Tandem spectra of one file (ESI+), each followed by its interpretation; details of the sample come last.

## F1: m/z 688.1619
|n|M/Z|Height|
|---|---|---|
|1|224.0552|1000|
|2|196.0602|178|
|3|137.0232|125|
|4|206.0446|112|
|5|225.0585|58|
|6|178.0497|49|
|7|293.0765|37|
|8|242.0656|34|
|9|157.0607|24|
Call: Fragments: 224.0552 C10H10NO5+, 196.0602 C9H10NO4+. [M+H]+ of C30H29N3O16, probably apo-Enterobactin, O=C(NC(COC(=O)C(COC(=O)C(CO)NC(=O)c1cccc(O)c1O)NC(=O)c1cccc(O)c1O)C(=O)O)c1cccc(O)c1O. Likely class: Peptidomimetics. Retention 224 s.
Candidates for C30H29N3O16 [M+H]+, with the chance of each: apo-Enterobactin, O=C(NC(COC(=O)C(COC(=O)C(CO)NC(=O)c1cccc(O)c1O)NC(=O)c1cccc(O)c1O)C(=O)O)c1cccc(O)c1O, p=0.72; O=C(NC(CO)C(=O)N(C(=O)c1cccc(O)c1O)C(CO)C(=O)N(C(=O)c1cccc(O)c1O)C(CO)C(=O)O)c1cccc(O)c1O, p=0.06; O=C(NC(CO)C(=O)OCC(NC(=O)c1cccc(O)c1O)C(=O)OC(=O)C(CO)NC(=O)c1cccc(O)c1O)c1cccc(O)c1O, p=0.05; other, p=0.17

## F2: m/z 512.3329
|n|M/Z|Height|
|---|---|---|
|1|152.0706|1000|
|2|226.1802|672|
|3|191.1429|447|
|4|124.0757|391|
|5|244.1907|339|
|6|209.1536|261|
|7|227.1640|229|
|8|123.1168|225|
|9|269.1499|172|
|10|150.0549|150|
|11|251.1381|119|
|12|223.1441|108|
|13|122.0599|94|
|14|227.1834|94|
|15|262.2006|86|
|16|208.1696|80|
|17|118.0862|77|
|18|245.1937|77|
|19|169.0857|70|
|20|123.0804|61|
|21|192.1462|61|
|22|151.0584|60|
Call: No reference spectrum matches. Formula candidates: C26H46N3O7+ (score 0.28, explains 93%). Small ions: 123.1168 C9H15+, 118.0862 C5H12NO2+. Retention 224 s.

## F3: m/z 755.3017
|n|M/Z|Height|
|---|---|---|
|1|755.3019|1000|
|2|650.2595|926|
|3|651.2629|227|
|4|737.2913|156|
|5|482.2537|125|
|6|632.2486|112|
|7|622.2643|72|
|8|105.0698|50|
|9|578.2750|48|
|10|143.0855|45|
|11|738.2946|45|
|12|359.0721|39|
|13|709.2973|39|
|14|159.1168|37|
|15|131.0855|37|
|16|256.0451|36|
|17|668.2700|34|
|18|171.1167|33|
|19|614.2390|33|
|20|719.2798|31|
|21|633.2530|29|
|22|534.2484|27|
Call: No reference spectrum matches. Formula candidates: C38H47N2O14+ (score 0.51, explains 96%). Top candidate: [M+H]+ of C38H46N2O14. Under C38H47N2O14+: main product ions: 737.2913 C38H45N2O13+, 650.2595 C35H40NO11+, 632.2486 C35H38NO10+, 622.2643 C34H40NO10+, 482.2537 C28H36NO6+, 105.0698 C8H9+. Precursor loses H2O to 737.2913. Retention 224 s.

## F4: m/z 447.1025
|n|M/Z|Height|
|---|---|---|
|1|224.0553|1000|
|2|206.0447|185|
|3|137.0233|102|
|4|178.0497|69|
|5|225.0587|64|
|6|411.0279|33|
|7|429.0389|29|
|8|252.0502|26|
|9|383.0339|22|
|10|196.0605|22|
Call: Main product ions: 224.0553 C10H10NO5+, 206.0447 C10H8NO4+, 178.0497 C9H8NO3+, 137.0233 C7H5O3+. Ion formula probably C20H19N2O10+. Retention 225 s.

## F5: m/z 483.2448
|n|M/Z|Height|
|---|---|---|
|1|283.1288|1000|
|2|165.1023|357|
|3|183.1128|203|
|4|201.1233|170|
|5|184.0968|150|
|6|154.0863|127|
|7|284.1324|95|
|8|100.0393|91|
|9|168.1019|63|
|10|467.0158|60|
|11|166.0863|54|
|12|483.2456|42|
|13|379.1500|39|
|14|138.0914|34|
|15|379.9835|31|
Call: Assigned ions: 283.1288 C13H19N2O5+, 165.1023 C9H13N2O+. Ion formula probably C22H35N4O8+. Retention 226 s.

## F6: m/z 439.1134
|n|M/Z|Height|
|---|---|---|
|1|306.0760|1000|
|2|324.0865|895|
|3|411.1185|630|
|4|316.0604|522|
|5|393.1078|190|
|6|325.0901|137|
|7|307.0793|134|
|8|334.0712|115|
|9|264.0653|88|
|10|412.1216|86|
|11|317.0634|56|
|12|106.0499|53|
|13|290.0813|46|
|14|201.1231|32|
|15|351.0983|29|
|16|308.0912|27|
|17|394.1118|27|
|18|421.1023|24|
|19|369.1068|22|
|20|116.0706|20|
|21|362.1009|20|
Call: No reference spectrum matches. Formula candidates: C14H23N4O10S+ (score 0.13, explains 94%). Precursor loses CO to 411.1185, CH2O2 to 393.1078. Small ions: 106.0499 C3H8NO3+. Retention 226 s.

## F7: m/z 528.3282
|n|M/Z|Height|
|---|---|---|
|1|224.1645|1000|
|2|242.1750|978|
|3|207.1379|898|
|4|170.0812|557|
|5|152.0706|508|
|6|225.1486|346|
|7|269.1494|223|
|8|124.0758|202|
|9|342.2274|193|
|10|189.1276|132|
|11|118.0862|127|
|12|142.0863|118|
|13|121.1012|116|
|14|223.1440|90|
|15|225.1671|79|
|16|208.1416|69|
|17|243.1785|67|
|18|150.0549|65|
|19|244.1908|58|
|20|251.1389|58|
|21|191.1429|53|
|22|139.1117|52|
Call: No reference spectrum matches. Formula candidates: C26H46N3O8+ (score 0.27, explains 94%). Small ions: 142.0863 C7H12NO2+, 124.0758 C7H10NO+, 121.1012 C9H13+, 118.0862 C5H12NO2+. Retention 227 s.

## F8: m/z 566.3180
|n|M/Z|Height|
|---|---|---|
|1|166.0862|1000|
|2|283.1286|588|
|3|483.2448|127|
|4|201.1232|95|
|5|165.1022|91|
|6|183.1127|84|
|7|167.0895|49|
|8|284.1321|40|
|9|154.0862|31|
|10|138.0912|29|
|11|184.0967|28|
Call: Likely formula C27H40N4O8 ([M+NH4]+, ion C27H44N5O8+). This scan alone may not settle the call. Retention 229 s.

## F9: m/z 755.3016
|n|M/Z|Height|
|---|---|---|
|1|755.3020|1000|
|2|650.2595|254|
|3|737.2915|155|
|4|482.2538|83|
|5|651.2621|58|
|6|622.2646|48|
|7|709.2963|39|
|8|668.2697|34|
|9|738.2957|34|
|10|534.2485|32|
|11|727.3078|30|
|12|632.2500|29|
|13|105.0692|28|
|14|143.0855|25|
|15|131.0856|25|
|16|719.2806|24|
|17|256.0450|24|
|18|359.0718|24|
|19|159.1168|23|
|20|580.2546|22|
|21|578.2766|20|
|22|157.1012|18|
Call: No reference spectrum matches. Formula candidates: C38H47N2O14+ (score 0.48, explains 100%). Precursor loses H2O to 737.2915, CO to 727.3078, CH2O2 to 709.2963. Small ions: 159.1168 C12H15+, 157.1012 C12H13+, 143.0855 C11H11+, 131.0856 C10H11+, 105.0692 C8H9+. Retention 230 s.

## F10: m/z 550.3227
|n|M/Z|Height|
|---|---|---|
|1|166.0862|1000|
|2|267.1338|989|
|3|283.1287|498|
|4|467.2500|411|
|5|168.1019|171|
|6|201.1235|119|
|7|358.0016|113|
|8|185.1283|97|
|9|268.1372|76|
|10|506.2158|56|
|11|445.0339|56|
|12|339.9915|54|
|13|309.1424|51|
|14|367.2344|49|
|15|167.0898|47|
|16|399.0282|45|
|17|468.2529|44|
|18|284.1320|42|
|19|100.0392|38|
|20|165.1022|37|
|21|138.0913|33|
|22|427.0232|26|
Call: Ion formula probably C27H44N5O7+. Retention 230 s.

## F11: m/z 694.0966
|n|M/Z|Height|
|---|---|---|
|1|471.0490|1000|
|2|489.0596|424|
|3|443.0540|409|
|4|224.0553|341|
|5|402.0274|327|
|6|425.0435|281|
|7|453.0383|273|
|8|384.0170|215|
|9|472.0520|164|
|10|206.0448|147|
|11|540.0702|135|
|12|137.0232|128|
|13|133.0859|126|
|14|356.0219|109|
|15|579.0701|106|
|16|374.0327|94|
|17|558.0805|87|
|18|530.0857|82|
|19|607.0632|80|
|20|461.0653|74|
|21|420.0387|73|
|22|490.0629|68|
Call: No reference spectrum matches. Formula candidates: C21H28NO25+ (score 0.10, explains 100%). Retention 230 s.

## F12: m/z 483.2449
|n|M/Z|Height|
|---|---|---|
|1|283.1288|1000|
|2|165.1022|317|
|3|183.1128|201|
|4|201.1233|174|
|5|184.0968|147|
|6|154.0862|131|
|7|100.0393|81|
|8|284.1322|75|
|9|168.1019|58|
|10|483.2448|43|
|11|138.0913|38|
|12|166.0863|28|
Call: Assigned ions: 283.1288 C13H19N2O5+, 184.0968 C9H14NO3+, 183.1128 C9H15N2O2+, 165.1022 C9H13N2O+, 154.0862 C8H12NO2+, 100.0393 C4H6NO2+. Ion formula probably C22H35N4O8+. Retention 231 s.

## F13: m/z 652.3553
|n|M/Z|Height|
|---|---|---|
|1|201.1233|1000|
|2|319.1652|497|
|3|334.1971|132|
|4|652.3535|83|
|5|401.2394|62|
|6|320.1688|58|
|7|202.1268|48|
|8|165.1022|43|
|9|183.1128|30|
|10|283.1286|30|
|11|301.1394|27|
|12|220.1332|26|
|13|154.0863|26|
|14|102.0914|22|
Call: Likely formula C29H51N5O10 ([M+Na]+, ion C29H51N5NaO10+). This ion alone may not settle the call. Retention 233 s.

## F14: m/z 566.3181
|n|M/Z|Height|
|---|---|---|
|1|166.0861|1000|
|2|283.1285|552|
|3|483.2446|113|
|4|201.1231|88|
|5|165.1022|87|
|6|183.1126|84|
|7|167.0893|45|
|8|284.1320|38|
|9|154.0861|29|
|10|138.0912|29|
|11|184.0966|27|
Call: Likely formula C27H40N4O8 ([M+NH4]+, ion C27H44N5O8+). This scan alone may not settle the call. Retention 235 s.

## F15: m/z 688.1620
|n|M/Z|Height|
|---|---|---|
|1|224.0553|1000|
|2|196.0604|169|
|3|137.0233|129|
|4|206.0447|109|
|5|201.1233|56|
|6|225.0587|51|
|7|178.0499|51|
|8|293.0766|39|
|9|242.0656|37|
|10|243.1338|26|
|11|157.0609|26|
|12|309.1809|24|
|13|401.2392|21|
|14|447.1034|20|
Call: Fragment formulas: 224.0553 C10H10NO5+, 196.0604 C9H10NO4+. [M+H]+ of C30H29N3O16, probably apo-Enterobactin, O=C(NC(COC(=O)C(COC(=O)C(CO)NC(=O)c1cccc(O)c1O)NC(=O)c1cccc(O)c1O)C(=O)O)c1cccc(O)c1O. Likely class: Peptidomimetics. Retention 235 s.
Candidates for C30H29N3O16 [M+H]+, with the chance of each: apo-Enterobactin, O=C(NC(COC(=O)C(COC(=O)C(CO)NC(=O)c1cccc(O)c1O)NC(=O)c1cccc(O)c1O)C(=O)O)c1cccc(O)c1O, p=0.71; O=C(NC(CO)C(=O)N(C(=O)c1cccc(O)c1O)C(CO)C(=O)N(C(=O)c1cccc(O)c1O)C(CO)C(=O)O)c1cccc(O)c1O, p=0.06; O=C(NC(CO)C(=O)OCC(NC(=O)c1cccc(O)c1O)C(=O)OC(=O)C(CO)NC(=O)c1cccc(O)c1O)c1cccc(O)c1O, p=0.05; other, p=0.18

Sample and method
Organism or sample type: Streptomyces sp.
Mass spectrometer: Q Exactive
This injection: medium: ISP-2 agar; time: 14 days; material: culture extract; method: C18 reversed phase, positive mode DDA, Q Exactive; extract: methanol
Data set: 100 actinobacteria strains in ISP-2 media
